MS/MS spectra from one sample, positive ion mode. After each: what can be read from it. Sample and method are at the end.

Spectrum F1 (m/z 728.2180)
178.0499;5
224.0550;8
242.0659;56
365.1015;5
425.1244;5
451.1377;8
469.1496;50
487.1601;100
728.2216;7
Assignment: Candidate ion formulas, none certain: C35H38NO16+, score 0.82. Assuming C35H38NO16+: main product ions: 487.1601 C25H27O10+, 469.1496 C25H25O9+, 451.1377 C25H23O8+, 425.1244 C23H21O8+, 365.1015 C21H17O6+, 242.0659 C10H12NO6+, 224.0550 C10H10NO5+, 178.0499 C9H8NO3+. Eluted at 362 s.

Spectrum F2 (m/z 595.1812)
111.0436;42 (C6H7O2+)
377.1011;19 (C22H17O6+)
405.0979;38 (C23H17O7+ (loss of C8H14O5))
423.1058;21 (C23H19O8+ (loss of C8H12O4))
449.1219;26 (C25H21O8+ (loss of C6H10O4))
515.1325;22 (C29H23O9+ (loss of C2H8O3))
533.1487;17
559.1581;19 (C31H27O10+ (loss of 2 H2O))
577.1696;39 (C31H29O11+ (loss of H2O))
595.1811;100 (precursor)
Assignment: Likely formula C31H30O12 ([M+H]+, ion C31H31O12+). Estimated probability 0.80. Eluted at 364 s.

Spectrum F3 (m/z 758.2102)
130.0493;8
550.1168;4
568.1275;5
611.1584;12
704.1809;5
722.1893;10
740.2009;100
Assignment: Losses from the precursor: H2O to 740.2009, 2 H2O to 722.1893. By mass alone: 130.0493 C5H8NO3+. Candidate ion formulas, none certain: C30H41NNaO20+, score 0.19. Eluted at 370 s.

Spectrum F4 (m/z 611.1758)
111.0436;10 (C6H7O2+)
389.1033;17 (C23H17O6+)
421.0918;26 (C23H17O8+ (loss of C8H14O5))
439.1028;21 (C23H19O9+ (loss of C8H12O4))
465.1177;12 (C25H21O9+ (loss of C6H10O4))
549.1743;10 (C30H29O10+ (loss of CH2O3))
551.1530;23 (C29H27O11+ (loss of C2H4O2))
565.1646;10
593.1675;21 (C31H29O12+ (loss of H2O))
611.1728;100 (precursor)
Assignment: Tentative composition C31H31O13+. Estimated probability 0.84. Eluted at 371 s.

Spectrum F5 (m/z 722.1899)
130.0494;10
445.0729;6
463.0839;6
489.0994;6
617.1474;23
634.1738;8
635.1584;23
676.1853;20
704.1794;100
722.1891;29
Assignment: Losses from the precursor: H2O to 704.1794, CH2O2 to 676.1853. By mass alone: 130.0494 C5H8NO3+. Candidate ion formulas, none certain: C27H36N3O20+, score 0.13. Eluted at 382 s.

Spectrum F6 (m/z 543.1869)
319.0951;6 (C20H15O4+)
321.0750;13 (C19H13O5+)
343.0958;8
347.0915;11 (C21H15O5+ (loss of C7H16O6))
371.0909;7
423.1446;35 (C24H23O7+ (loss of C4H8O4))
451.1385;100 (C25H23O8+ (loss of C3H8O3))
525.1760;15 (C28H29O10+ (loss of H2O))
Assignment: Tentative composition C28H31O11+. Estimated probability 0.58. Eluted at 382 s.

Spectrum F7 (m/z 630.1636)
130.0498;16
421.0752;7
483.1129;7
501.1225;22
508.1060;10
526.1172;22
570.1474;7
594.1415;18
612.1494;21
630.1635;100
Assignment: Losses from the precursor: 2 H2O to 594.1415. By mass alone: 130.0498 C5H8NO3+. Eluted at 382 s.

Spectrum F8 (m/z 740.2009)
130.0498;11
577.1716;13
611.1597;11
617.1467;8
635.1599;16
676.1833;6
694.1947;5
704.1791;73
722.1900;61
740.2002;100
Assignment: Losses from the precursor: H2O to 722.1900, 2 H2O to 704.1791, C5H7NO3 to 611.1597. By mass alone: 130.0498 C5H8NO3+. Candidate ion formulas, none certain: C39H35ClN3O10+, score 0.13. Eluted at 383 s.

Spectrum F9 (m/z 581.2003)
387.1233;5 (C24H19O5+ (loss of C7H14O6))
415.1182;7 (C25H19O6+ (loss of C6H14O5))
433.1273;15 (C25H21O7+ (loss of C6H12O4))
451.1389;12 (C25H23O8+ (loss of C6H10O3))
469.1487;12 (C25H25O9+ (loss of C6H8O2))
521.1792;10 (C29H29O9+ (loss of C2H4O2))
535.1959;23 (C30H31O9+ (loss of CH2O2))
545.1803;9 (C31H29O9+ (loss of 2 H2O))
563.1911;45 (C31H31O10+ (loss of H2O))
581.2009;100 (precursor)
Assignment: Tentative composition C31H33O11+. This scan alone may not settle the call. Estimated probability 0.73. Eluted at 388 s.

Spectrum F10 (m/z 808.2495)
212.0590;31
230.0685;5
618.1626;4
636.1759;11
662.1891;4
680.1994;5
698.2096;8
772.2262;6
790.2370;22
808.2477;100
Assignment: Losses from the precursor: H2O to 790.2370, 2 H2O to 772.2262, C6H10O4 to 662.1891. Eluted at 402 s.

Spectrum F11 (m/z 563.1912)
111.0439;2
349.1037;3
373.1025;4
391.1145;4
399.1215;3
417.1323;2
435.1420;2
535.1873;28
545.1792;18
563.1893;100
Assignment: Losses from the precursor: H2O to 545.1792. By mass alone: 111.0439 C6H7O2+. Eluted at 417 s.

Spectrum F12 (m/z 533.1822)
111.0438;4 (C6H7O2+)
305.0809;4 (C19H13O4+)
319.0971;15 (C20H15O4+)
331.0969;2 (C21H15O4+)
343.0966;15 (C22H15O4+ (loss of C8H14O5))
345.1116;3 (C22H17O4+ (loss of C8H12O5))
361.1085;8
387.1224;5 (C24H19O5+ (loss of C6H10O4))
515.1684;2 (C30H27O8+ (loss of H2O))
533.1806;100 (precursor)
Assignment: Tentative composition C30H29O9+. Estimated probability 0.69. Eluted at 417 s.

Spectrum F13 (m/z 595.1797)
351.0838;13
361.1069;9 (C22H17O5+)
373.1078;20 (C23H17O5+)
405.0977;10 (C23H17O7+ (loss of C8H14O5))
491.1358;18
517.1501;13 (C29H25O9+ (loss of C2H6O3))
535.1609;39 (C29H27O10+ (loss of C2H4O2))
549.1759;12 (C30H29O10+ (loss of CH2O2))
577.1693;21 (C31H29O11+ (loss of H2O))
595.1819;100 (precursor)
Assignment: Likely formula C31H30O12 ([M+H]+, ion C31H31O12+). Estimated probability 0.72. Eluted at 423 s.

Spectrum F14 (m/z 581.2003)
389.1024;19 (C23H17O6+ (loss of C8H16O5))
451.1380;14 (C25H23O8+ (loss of C6H10O3))
452.1443;18 (C25H24O8+•)
453.1471;16
470.1556;16 (C25H26O9+•)
527.1697;17 (C31H27O8+ (loss of 3 H2O))
535.1943;29 (C30H31O9+ (loss of CH2O2))
545.1811;39 (C31H29O9+ (loss of 2 H2O))
563.1901;85 (C31H31O10+ (loss of H2O))
581.1995;100 (precursor)
Assignment: Likely formula C31H32O11 ([M+H]+, ion C31H33O11+). Estimated probability 0.77. Eluted at 436 s.

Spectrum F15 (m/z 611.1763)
367.0813;19 (C20H15O7+)
389.1030;49 (C23H17O6+)
407.1156;17
433.1260;7 (C25H21O7+ (loss of C6H10O6))
489.1138;9
507.1294;21 (C27H23O10+ (loss of C4H8O3))
533.1432;21 (C29H25O10+ (loss of C2H6O3))
551.1556;100 (C29H27O11+ (loss of C2H4O2))
593.1607;14
611.1741;53 (precursor)
Assignment: Likely formula C31H30O13 ([M+H]+, ion C31H31O13+). Estimated probability 0.74. Eluted at 443 s.

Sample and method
Species: Streptomyces sp. MBT84
MS platform: Shimadzu 9030 QTOF mass spectrometer
Study design: Streptomyces sp. MBT84 was grown on minimal medium agar with or without catechol to test whether catechol elicits expression of biosynthetic gene clusters. Extracts were profiled by LC-MS/MS and molecular networking, alongside medium blanks.
Preparation in this study: Agar extracted with ethyl acetate, dissolved in MeOH; Shimadzu Nexera UPLC with HSS C18 column, 0.1% formic acid water/acetonitrile gradient, Shimadzu 9030 QTOF, ESI positive, data-dependent MS/MS.
Sample: medium: minimal medium agar with 1% glycerol, 0.5% mannitol, 25 mM TES; treatment: catechol; time: 5 days; dose: 100 µM; material: agar culture extract
Data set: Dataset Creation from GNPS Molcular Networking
